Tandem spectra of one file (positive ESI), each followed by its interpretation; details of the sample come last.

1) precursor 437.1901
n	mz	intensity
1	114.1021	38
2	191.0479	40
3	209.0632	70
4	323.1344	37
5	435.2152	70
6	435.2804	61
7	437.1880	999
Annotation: Best ion formula, uncertain: C25H29N2O3S+. This scan alone may not settle the call. Observed at 8.9 min.

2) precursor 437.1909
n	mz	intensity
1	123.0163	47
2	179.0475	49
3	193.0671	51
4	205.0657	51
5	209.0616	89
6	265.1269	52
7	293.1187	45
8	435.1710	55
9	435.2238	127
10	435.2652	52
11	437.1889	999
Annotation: Best ion formula, uncertain: C25H29N2O3S+. This scan alone may not settle the call. Observed at 8.9 min.

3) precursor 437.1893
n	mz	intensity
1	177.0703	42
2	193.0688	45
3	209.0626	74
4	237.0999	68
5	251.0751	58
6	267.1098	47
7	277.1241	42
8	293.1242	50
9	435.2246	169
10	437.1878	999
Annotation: Best ion formula, uncertain: C25H29N2O3S+. This scan alone may not settle the call. Observed at 8.8 min.

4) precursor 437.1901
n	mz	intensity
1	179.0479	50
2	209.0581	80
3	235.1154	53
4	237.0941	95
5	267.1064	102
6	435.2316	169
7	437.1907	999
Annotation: Best ion formula, uncertain: C25H29N2O3S+. This scan alone may not settle the call. Observed at 8.8 min.

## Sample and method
Mass spectrometer: impact HD
Run type: blank
Title: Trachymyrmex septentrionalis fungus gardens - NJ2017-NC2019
Keywords: Trachymyrmex septentrionalis, Fungus garden, Fungus-growing ants
